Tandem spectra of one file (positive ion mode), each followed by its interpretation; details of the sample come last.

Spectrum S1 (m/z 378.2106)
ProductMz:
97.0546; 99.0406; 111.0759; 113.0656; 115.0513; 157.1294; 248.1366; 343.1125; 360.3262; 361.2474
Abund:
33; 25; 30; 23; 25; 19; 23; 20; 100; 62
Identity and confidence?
Ion formula probably C17H32NO8+. This scan alone may not settle the call. Much of the strong signal is not assigned to this ion. tR 322 s.

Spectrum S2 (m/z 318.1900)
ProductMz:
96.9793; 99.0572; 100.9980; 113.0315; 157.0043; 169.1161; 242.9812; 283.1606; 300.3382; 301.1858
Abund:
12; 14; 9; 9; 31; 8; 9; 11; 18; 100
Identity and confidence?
Ion formula C15H28NO6+; adduct and structure open. This scan alone may not settle the call. tR 330 s.

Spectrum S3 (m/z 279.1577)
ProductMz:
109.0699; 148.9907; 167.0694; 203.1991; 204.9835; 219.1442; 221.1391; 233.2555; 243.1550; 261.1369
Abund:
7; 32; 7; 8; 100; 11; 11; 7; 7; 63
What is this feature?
Ion formula C16H23O4+; adduct and structure open. This scan alone may not settle the call. Much of the strong signal is not assigned to this ion. tR 331 s.

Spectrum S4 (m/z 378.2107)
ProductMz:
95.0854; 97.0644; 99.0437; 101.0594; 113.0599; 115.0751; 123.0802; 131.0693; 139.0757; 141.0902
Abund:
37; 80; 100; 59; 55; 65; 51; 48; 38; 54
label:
C7H11+; C6H9O+; C5H7O2+; C5H9O2+; C6H9O2+; C6H11O2+; C8H11O+; C6H11O3+; C8H11O2+; C8H13O2+
Identity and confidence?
Ion formula probably C17H32NO8+. This spectrum alone may not be enough to confirm it. tR 333 s.

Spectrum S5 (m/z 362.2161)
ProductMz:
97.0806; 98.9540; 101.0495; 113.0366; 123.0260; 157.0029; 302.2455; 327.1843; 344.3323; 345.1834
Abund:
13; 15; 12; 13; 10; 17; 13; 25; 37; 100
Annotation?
Ion formula probably C17H32NO7+. This scan alone may not settle the call. Much of the strong signal is not assigned to this ion. tR 336 s.

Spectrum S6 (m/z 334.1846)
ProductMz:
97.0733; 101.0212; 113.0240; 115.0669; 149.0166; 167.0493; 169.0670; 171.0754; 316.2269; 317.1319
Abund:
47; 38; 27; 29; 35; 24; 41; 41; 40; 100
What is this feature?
Ion formula probably C15H28NO7+. This scan alone may not settle the call. Much of the strong signal is not assigned to this ion. tR 341 s.

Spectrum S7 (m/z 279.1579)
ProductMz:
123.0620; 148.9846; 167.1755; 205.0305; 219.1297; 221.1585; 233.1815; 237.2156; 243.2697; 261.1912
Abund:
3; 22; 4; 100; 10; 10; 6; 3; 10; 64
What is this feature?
Ion formula C16H23O4+; adduct and structure open. This scan alone may not settle the call. Much of the strong signal is not assigned to this ion. tR 342 s.

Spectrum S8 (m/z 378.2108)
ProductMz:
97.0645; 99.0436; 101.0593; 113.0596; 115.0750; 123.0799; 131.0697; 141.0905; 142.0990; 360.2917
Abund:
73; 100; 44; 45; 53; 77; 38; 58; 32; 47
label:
C6H9O+; C5H7O2+; C5H9O2+; C6H9O2+; C6H11O2+; C8H11O+; C6H11O3+; C8H13O2+; -; -
Annotation?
Ion formula probably C17H32NO8+. This spectrum alone may not be enough to confirm it. tR 346 s.

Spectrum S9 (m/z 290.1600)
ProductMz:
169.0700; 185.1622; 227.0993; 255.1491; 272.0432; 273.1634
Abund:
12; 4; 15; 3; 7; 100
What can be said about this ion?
Ion formula C13H24NO6+; adduct and structure open. This scan alone may not settle the call. Much of the strong signal is not assigned to this ion. tR 351 s.

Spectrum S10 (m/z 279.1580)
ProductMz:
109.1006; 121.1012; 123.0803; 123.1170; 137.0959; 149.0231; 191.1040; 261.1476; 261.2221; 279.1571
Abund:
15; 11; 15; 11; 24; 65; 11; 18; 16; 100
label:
C8H13+; C9H13+; C8H11O+; C9H15+; C9H13O+; C8H5O3+; -; C16H21O3+ loss of H2O; -; precursor
Best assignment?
Likely formula C16H22O4 ([M+H]+, ion C16H23O4+). Class: Benzene and substituted derivatives. tR 352 s.
Candidates for C16H22O4 [M+H]+, with the chance of each: Dibutyl phthalate, CCCCOC(=O)c1ccccc1C(=O)OCCCC, p=30%; Diisobutyl phthalate, CC(C)COC(=O)c1ccccc1C(=O)OCC(C)C, p=7%; MEHP, CCCCC(CC)COC(=O)c1ccccc1C(=O)O, p=6%; Octyl hydrogen phthalate, CCCCCCCCOC(=O)c1ccccc1C(=O)O, p=5%; something else, p=52%

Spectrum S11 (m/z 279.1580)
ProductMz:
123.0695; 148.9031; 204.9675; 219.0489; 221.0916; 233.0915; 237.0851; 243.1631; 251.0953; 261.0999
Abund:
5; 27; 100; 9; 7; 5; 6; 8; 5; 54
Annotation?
Ion formula C16H23O4+; adduct and structure open. This scan alone may not settle the call. Much of the strong signal is not assigned to this ion. tR 354 s.

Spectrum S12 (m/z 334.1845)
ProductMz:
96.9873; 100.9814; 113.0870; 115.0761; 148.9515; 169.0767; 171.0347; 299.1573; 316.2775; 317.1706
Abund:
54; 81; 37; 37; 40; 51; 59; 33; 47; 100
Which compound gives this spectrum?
Ion formula probably C15H28NO7+. This scan alone may not settle the call. Much of the strong signal is not assigned to this ion. tR 355 s.

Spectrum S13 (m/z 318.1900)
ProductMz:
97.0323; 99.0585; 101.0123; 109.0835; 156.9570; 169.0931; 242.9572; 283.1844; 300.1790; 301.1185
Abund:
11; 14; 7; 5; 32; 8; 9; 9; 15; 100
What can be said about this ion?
Ion formula C15H28NO6+; adduct and structure open. This scan alone may not settle the call. Much of the strong signal is not assigned to this ion. tR 356 s.

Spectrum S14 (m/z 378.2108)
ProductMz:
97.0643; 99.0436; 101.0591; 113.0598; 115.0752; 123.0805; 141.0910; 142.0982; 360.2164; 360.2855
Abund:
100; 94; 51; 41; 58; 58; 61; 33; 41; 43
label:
C6H9O+; C5H7O2+; C5H9O2+; C6H9O2+; C6H11O2+; C8H11O+; C8H13O2+; -; -; -
What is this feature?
Ion formula probably C17H32NO8+. This spectrum alone may not be enough to confirm it. tR 358 s.

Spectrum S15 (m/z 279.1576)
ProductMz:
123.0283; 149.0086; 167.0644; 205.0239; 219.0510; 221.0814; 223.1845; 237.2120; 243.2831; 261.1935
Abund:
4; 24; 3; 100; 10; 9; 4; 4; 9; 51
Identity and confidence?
Ion formula C16H23O4+; adduct and structure open. This scan alone may not settle the call. Much of the strong signal is not assigned to this ion. tR 366 s.

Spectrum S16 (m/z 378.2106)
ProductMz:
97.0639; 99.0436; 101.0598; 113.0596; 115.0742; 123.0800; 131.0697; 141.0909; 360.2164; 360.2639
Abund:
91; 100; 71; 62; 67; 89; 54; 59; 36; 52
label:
C6H9O+; C5H7O2+; C5H9O2+; C6H9O2+; C6H11O2+; C8H11O+; C6H11O3+; C8H13O2+; -; -
Best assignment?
Ion formula probably C17H32NO8+. This spectrum alone may not be enough to confirm it. tR 371 s.

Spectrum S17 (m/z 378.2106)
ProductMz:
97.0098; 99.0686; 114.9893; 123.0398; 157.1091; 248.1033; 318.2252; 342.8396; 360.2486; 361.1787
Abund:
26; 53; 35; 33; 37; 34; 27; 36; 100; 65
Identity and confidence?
No confident match or formula. tR 372 s.

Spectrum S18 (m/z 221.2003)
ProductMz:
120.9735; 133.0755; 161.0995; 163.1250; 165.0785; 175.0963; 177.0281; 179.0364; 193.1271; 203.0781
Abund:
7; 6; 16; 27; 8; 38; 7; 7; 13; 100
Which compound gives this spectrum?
Not annotated. tR 374 s.

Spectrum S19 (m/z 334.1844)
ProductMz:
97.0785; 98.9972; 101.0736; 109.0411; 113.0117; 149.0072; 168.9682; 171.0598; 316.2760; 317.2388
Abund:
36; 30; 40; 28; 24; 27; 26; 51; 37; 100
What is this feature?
Ion formula probably C15H28NO7+. This scan alone may not settle the call. Much of the strong signal is not assigned to this ion. tR 379 s.

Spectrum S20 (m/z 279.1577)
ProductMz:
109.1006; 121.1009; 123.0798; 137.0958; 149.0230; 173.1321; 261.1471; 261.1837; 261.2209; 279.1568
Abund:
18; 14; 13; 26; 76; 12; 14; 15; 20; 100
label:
C8H13+; C9H13+; C8H11O+; C9H13O+; C8H5O3+; C13H17+; C16H21O3+ loss of H2O; -; -; precursor
Identity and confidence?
Likely formula C16H22O4 ([M+H]+, ion C16H23O4+). tR 379 s.
Candidates for C16H22O4 [M+H]+, with the chance of each: Dibutyl phthalate, CCCCOC(=O)c1ccccc1C(=O)OCCCC, p=15%; Octyl hydrogen phthalate, CCCCCCCCOC(=O)c1ccccc1C(=O)O, p=6%; MEHP, CCCCC(CC)COC(=O)c1ccccc1C(=O)O, p=4%; something else, p=75%

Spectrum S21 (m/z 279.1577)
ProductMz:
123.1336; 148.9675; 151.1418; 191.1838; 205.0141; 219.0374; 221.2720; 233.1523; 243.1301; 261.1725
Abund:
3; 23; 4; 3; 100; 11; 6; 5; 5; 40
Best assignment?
Ion formula C16H23O4+; adduct and structure open. This scan alone may not settle the call. Much of the strong signal is not assigned to this ion. tR 380 s.

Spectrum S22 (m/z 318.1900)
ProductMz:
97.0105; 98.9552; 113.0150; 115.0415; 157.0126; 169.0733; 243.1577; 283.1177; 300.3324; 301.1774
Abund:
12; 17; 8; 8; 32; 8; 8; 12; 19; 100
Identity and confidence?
Ion formula C15H28NO6+; adduct and structure open. This scan alone may not settle the call. Much of the strong signal is not assigned to this ion. tR 381 s.

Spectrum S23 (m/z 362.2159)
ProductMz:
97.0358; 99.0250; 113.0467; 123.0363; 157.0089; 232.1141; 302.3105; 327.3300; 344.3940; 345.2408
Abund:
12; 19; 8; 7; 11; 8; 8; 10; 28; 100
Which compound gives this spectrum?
Ion formula C17H32NO7+; adduct and structure open. This scan alone may not settle the call. Much of the strong signal is not assigned to this ion. tR 389 s.

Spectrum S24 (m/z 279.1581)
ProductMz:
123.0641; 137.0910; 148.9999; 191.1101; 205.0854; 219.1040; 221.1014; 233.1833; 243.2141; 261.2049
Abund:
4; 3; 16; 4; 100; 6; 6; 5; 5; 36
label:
-; -; -; -; C12H13O3+ loss of C4H10O; -; -; -; -; -
What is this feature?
Ion formula probably C16H23O4+. tR 391 s.

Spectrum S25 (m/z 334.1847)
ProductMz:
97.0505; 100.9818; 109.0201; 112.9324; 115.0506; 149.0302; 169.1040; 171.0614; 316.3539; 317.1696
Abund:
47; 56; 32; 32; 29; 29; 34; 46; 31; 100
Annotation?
Ion formula probably C15H28NO7+. This scan alone may not settle the call. Much of the strong signal is not assigned to this ion. tR 392 s.

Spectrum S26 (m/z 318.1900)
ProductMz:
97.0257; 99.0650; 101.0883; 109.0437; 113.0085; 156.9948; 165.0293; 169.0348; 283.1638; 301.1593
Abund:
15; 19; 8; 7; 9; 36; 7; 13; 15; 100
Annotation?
Ion formula C15H28NO6+; adduct and structure open. This scan alone may not settle the call. tR 394 s.

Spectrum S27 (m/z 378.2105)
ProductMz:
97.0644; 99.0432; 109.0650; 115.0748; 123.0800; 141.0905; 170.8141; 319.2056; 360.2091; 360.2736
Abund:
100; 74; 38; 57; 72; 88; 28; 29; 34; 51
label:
C6H9O+; C5H7O2+; C7H9O+; C6H11O2+; C8H11O+; C8H13O2+; -; -; -; -
Annotation?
Ion formula probably C17H32NO8+. This spectrum alone may not be enough to confirm it. tR 396 s.
Candidates for C17H28O8 [M+NH4]+, with the chance of each: C(OCC(COCC1CO1)(COCC1CO1)COCC1CO1)C1CO1, p=13%; something else, p=87%

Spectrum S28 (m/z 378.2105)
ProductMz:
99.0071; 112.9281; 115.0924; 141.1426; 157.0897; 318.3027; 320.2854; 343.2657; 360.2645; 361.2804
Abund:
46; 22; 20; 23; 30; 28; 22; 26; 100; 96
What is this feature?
Small ions: 99.0071 C4H3O3+. tR 397 s.

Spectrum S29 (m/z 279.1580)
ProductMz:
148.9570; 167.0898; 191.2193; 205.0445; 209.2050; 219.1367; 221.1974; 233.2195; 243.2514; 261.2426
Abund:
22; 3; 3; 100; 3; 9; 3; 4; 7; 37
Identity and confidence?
Ion formula C16H23O4+; adduct and structure open. This scan alone may not settle the call. Much of the strong signal is not assigned to this ion. tR 404 s.

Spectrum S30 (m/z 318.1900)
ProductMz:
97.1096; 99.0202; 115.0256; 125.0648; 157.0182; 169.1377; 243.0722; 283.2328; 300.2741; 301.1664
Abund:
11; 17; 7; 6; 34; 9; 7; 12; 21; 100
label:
-; -; -; -; -; -; -; -; -; C15H25O6+ loss of NH3
Which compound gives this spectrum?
Likely formula C15H24O6 ([M+NH4]+, ion C15H28NO6+). This scan alone may not settle the call. tR 408 s.

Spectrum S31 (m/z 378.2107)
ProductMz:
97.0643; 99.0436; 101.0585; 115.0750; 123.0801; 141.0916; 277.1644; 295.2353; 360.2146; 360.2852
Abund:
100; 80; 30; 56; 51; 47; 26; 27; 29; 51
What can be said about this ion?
Small ions: 141.0916 C8H13O2+. Candidate ion formulas, none certain: C17H32NO8+ (score 0.31, explains 54%). tR 408 s.

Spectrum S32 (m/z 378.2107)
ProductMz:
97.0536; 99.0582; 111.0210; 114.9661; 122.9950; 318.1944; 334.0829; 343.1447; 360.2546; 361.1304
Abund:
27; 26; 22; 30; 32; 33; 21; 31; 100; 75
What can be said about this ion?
Ion formula probably C17H32NO8+. This scan alone may not settle the call. Much of the strong signal is not assigned to this ion. tR 410 s.

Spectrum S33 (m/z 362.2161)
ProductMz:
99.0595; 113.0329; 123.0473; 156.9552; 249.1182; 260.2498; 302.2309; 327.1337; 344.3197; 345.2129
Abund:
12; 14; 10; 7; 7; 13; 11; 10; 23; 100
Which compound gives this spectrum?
Ion formula C17H32NO7+; adduct and structure open. This scan alone may not settle the call. tR 414 s.

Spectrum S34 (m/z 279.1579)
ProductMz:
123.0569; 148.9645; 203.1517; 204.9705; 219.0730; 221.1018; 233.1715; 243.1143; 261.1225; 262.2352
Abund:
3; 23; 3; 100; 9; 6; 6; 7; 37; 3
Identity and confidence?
Ion formula C16H23O4+; adduct and structure open. This scan alone may not settle the call. Much of the strong signal is not assigned to this ion. tR 416 s.

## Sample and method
Instrument: LTQ Velos ETD
Run type: blank
Method: LC-MS/MS lipidomics positive mode
Data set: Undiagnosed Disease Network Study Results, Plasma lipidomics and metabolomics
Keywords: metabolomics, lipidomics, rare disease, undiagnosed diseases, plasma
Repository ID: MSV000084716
